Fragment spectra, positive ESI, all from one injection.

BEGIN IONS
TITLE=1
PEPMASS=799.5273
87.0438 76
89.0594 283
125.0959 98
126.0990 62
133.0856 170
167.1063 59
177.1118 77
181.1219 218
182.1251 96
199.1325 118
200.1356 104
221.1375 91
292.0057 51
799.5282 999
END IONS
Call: Fragments with one fitting formula: 125.0959 C8H13O+, 89.0594 C4H9O2+, 87.0438 C4H7O2+. Often a marker: 89.0594 (polyethylene glycol unit); isomers are possible. The spectrum may be mixed. Observed at 167 s. Collision energy 35.

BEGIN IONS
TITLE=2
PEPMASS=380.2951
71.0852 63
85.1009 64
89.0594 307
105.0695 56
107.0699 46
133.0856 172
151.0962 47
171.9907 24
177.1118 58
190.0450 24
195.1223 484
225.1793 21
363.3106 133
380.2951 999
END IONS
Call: Fragments with one fitting formula: 151.0962 C6H15O4+, 107.0699 C4H11O3+, 105.0695 C8H9+, 89.0594 C4H9O2+, 85.1009 C6H13+, 71.0852 C5H11+. Often a marker: 89.0594 (polyethylene glycol unit); isomers are possible. The spectrum may be mixed. Observed at 152 s. Collision energy 35.

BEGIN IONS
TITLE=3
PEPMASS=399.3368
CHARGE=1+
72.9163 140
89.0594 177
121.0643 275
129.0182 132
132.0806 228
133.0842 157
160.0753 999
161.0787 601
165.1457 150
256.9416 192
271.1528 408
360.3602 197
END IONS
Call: Fragments with one fitting formula: 132.0806 C9H10N+, 129.0182 C5H5O4+, 121.0643 C8H9O+, 89.0594 C4H9O2+. Often a marker: 89.0594 (polyethylene glycol unit); isomers are possible. Observed at 153 s. Collision energy 35.

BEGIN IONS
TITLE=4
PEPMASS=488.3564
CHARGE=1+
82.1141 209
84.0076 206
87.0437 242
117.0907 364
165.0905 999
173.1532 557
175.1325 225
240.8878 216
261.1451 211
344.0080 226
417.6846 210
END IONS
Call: Fragments with one fitting formula: 173.1532 C10H21O2+, 117.0907 C6H13O2+, 87.0437 C4H7O2+, 84.0076 C3H2NO2+. Observed at 145 s. Collision energy 35.

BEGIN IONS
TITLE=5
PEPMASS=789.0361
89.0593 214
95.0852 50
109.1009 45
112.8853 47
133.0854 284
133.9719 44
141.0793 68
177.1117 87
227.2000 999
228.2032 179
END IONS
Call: Fragments with one fitting formula: 89.0593 C4H9O2+. Often a marker: 89.0593 (polyethylene glycol unit); isomers are possible. Observed at 157 s. Collision energy 35.

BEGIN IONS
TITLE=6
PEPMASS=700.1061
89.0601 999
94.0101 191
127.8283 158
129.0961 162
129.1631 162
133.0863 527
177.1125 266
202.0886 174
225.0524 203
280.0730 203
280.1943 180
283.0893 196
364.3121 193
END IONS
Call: Fragments with one fitting formula: 129.1631 C9H21+, 89.0601 C4H9O2+. Often a marker: 89.0601 (polyethylene glycol unit); isomers are possible. Observed at 89 s. Collision energy 35.

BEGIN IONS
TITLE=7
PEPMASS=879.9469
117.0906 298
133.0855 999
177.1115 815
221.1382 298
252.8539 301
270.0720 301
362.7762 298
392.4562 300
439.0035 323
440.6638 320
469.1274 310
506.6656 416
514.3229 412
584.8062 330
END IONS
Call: Fragments with one fitting formula: 117.0906 C6H13O2+. Observed at 92 s. Collision energy 35.

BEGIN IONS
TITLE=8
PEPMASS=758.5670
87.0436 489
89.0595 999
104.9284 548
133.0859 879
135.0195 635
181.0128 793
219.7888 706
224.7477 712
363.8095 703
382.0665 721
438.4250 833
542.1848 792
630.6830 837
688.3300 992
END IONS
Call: Tentative composition C42H81NO8P+. Observed at 87 s. Collision energy 35.

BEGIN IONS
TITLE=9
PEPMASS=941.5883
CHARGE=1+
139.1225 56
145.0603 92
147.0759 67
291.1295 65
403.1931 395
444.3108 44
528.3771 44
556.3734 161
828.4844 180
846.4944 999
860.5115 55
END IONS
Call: Fragments with one fitting formula: 147.0759 C5H11N2O3+, 145.0603 C5H9N2O3+, 139.1225 C8H15N2+. Observed at 134 s. Collision energy 35.

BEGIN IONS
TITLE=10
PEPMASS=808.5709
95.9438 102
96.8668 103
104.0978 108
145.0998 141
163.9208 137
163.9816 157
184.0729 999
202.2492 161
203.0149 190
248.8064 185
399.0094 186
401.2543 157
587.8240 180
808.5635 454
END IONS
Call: Ion C42H83NO11P+, likely [M+H]+ of C42H82NO11P; structure open. Class: Glycerophospholipids. A better scan would help confirm this. (p = 0.71). Observed at 151 s. Collision energy 35.
Fragment ions: 808.5635 = precursor; 401.2543 = C24H35NO4+•; 184.0729 = C5H15NO4P+; 163.9816 = C3H2NO7+; 145.0998 = C11H13+
Structure candidates for C42H82NO11P [M+H]+, most likely first: CCCCCCCCCCCCCCCC(=O)OCC(COP(=O)([O-])OCC[N+](C)(C)C)OC(=O)CCCCCCCC1OOC(CCCCCCCC)O1, p=0.32; none of these, p=0.68

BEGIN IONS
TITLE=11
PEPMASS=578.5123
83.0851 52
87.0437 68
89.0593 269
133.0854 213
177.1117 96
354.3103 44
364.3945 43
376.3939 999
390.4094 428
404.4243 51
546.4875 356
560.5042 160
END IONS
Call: Tentative composition C36H68NO4+. (p = 0.82) The spectrum may be mixed. Observed at 181 s. Collision energy 35.
Fragment ions: 560.5042 = C36H66NO3+ (loss of H2O); 546.4875 = C35H64NO3+ (loss of CH4O); 404.4243 = C28H54N+; 390.4094 = C27H52N+; 376.3939 = C26H50N+; 87.0437 = C4H7O2+; 83.0851 = C6H11+

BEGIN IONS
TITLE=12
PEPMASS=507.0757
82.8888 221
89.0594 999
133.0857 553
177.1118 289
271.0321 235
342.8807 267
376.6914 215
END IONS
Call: Fragments with one fitting formula: 89.0594 C4H9O2+. Often a marker: 89.0594 (polyethylene glycol unit); isomers are possible. Observed at 91 s. Collision energy 35.

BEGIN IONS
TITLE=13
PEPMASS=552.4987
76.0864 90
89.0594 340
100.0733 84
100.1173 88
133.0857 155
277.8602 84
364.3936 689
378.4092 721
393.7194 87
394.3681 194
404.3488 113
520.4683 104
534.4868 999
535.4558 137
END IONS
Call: Tentative composition C34H66NO4+. (p = 0.73). Observed at 181 s. Collision energy 35.
Fragment ions: 534.4868 = C34H64NO3+ (loss of H2O); 394.3681 = C25H48NO2+; 378.4092 = C26H52N+; 364.3936 = C25H50N+

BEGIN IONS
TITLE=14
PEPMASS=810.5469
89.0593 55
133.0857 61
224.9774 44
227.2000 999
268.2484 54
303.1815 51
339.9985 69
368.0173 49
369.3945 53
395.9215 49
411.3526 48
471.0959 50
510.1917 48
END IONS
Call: Fragments with one fitting formula: 89.0593 C4H9O2+. Observed at 152 s. Collision energy 35.

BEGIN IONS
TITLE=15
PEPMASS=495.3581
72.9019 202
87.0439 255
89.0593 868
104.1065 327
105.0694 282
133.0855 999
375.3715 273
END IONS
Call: Fragments with one fitting formula: 105.0694 C8H9+, 104.1065 C5H14NO+, 89.0593 C4H9O2+, 87.0439 C4H7O2+. Often a marker: 104.1065 (choline), 89.0593 (polyethylene glycol unit); isomers are possible. The spectrum may be mixed. Observed at 150 s. Collision energy 35.

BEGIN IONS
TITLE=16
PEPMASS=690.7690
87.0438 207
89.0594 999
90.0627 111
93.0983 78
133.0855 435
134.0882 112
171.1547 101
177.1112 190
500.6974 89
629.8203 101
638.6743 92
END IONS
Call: Fragments with one fitting formula: 89.0594 C4H9O2+, 87.0438 C4H7O2+. Often a marker: 89.0594 (polyethylene glycol unit); isomers are possible. Observed at 91 s. Collision energy 35.

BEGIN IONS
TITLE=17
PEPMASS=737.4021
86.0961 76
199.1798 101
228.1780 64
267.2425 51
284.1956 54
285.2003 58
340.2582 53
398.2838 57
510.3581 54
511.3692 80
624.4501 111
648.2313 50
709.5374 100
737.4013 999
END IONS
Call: Fragments with one fitting formula: 86.0961 C5H12N+. Often a marker: 86.0961 (leucine or isoleucine immonium); isomers are possible. The spectrum may be mixed. Observed at 129 s. Collision energy 35.

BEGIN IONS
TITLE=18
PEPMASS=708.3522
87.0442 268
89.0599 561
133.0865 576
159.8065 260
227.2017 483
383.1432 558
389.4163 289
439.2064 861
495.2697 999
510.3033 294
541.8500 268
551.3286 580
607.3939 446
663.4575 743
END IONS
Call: Fragments with one fitting formula: 89.0599 C4H9O2+, 87.0442 C4H7O2+. Often a marker: 89.0599 (polyethylene glycol unit); isomers are possible. Observed at 87 s. Collision energy 35.

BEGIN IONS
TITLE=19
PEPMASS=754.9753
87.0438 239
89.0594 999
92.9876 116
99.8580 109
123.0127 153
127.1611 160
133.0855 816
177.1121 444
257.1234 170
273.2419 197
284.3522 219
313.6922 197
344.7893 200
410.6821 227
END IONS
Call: Fragments with one fitting formula: 89.0594 C4H9O2+, 87.0438 C4H7O2+. Often a marker: 89.0594 (polyethylene glycol unit); isomers are possible. Observed at 91 s. Collision energy 35.

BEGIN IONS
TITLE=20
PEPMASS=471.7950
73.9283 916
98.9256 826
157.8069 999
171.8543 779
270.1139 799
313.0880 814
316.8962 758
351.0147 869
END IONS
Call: Reads as inorganic or metal-containing ion. (p = 0.65). Observed at 94 s. Collision energy 35.

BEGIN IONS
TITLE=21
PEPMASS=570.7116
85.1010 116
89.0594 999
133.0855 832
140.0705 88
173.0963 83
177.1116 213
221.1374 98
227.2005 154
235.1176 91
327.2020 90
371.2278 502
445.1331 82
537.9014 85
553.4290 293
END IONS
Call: Fragments with one fitting formula: 140.0705 C7H10NO2+, 89.0594 C4H9O2+, 85.1010 C6H13+. Often a marker: 89.0594 (polyethylene glycol unit); isomers are possible. Observed at 185 s. Collision energy 35.

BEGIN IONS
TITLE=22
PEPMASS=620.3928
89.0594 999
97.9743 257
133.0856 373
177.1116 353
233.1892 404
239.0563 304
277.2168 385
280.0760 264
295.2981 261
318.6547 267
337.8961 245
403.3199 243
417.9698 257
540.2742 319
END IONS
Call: Fragments with one fitting formula: 89.0594 C4H9O2+. Often a marker: 89.0594 (polyethylene glycol unit); isomers are possible. The spectrum may be mixed. Observed at 84 s. Collision energy 35.

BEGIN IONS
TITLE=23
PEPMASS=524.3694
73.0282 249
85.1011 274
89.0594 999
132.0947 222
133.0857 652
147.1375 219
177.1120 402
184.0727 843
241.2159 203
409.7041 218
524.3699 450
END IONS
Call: Composition C26H55NO7P+; not identified further. A better scan would help confirm this. (p = 0.96). Observed at 174 s. Collision energy 35.
Fragment ions: 524.3699 = precursor; 241.2159 = C15H29O2+; 184.0727 = C5H15NO4P+; 147.1375 = C8H19O2+; 85.1011 = C6H13+; 73.0282 = C3H5O2+

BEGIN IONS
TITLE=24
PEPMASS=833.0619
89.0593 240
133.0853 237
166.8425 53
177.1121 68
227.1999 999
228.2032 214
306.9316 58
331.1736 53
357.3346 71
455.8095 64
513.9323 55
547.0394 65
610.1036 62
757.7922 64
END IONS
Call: Fragments with one fitting formula: 89.0593 C4H9O2+. Often a marker: 89.0593 (polyethylene glycol unit); isomers are possible. The spectrum may be mixed. Observed at 152 s. Collision energy 35.

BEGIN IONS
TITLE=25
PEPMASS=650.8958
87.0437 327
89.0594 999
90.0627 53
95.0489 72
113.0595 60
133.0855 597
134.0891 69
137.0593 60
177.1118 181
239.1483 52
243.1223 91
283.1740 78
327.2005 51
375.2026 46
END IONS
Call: Fragments with one fitting formula: 113.0595 C6H9O2+, 95.0489 C6H7O+, 89.0594 C4H9O2+, 87.0437 C4H7O2+. Often a marker: 89.0594 (polyethylene glycol unit); isomers are possible. The spectrum may be mixed. Observed at 92 s. Collision energy 35.

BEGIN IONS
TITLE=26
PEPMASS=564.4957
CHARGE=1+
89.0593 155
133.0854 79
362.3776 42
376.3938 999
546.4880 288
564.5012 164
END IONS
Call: Tentative composition C35H66NO4+. (p = 0.78) The spectrum may be mixed. Observed at 165 s. Collision energy 35.
Fragment ions: 564.5012 = precursor; 546.4880 = C35H64NO3+ (loss of H2O); 376.3938 = C26H50N+; 362.3776 = C25H48N+

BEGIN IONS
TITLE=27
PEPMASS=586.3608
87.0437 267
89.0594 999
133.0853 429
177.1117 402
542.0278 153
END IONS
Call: Ranked ion formulas (unconfirmed): C29H53N3O7P+ (88% of fragment height); C27H56NO10S+ (88% of fragment height). Fragments with one fitting formula: 89.0594 C4H9O2+, 87.0437 C4H7O2+. Often a marker: 89.0594 (polyethylene glycol unit); isomers are possible. Observed at 91 s. Collision energy 35.

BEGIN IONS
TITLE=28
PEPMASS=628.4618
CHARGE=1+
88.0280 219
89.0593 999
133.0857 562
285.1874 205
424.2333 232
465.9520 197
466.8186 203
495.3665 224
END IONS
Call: Fragments with one fitting formula: 89.0593 C4H9O2+. Often a marker: 89.0593 (polyethylene glycol unit); isomers are possible. The spectrum may be mixed. Observed at 87 s. Collision energy 35.

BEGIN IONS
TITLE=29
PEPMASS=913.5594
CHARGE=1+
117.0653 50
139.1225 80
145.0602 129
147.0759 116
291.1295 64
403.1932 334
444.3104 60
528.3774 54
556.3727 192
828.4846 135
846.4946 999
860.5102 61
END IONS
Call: Ion C43H77N8O13+, likely [M+NH4]+ of C43H73N7O13; structure open. (p = 0.79). Observed at 136 s. Collision energy 35.
Fragment ions: 860.5102 = C43H70N7O11+ (loss of 2 H2O + NH3); 846.4946 = C42H68N7O11+ (loss of CH9NO2); 828.4846 = C42H66N7O10+ (loss of CH11NO3); 556.3727 = C32H50N3O5+; 528.3774 = C31H50N3O4+; 403.1932 = C15H27N6O7+; 147.0759 = C5H11N2O3+; 145.0602 = C5H9N2O3+; 139.1225 = C8H15N2+; 117.0653 = C4H9N2O2+
Structure candidates for C43H73N7O13 [M+NH4]+, most likely first: Verucopeptin, CCC(C)CC(C)CC(C)C=C(C)C1OC(O)(C(C)(O)C(=O)NC2C(=O)N3NCCCC3C(=O)N(O)CC(=O)N(C)CC(=O)NCC(=O)N(C)CC(=O)OC2C(C)C)CCC1OC, p=0.44; CCC(C)CC(C)CC(C)C=C(C)C(O)C(CCC(=O)C(C)(O)C(=O)N1C(=O)CN(C)C(=O)CNC(=O)CN(C)C(=O)CN(O)C(=O)C2CCCNN2C(=O)C1C(O)C(C)C)OC, p=0.04; none of these, p=0.52

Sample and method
Sample origin: Homo sapiens
Instrument: Obitrap ID-X Tribrid
Decomposition stage: Skeletonised
Material: tibial bone
Method: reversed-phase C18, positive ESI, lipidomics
Clinical group: deceased body donor
Time: 219 days post-mortem
Title: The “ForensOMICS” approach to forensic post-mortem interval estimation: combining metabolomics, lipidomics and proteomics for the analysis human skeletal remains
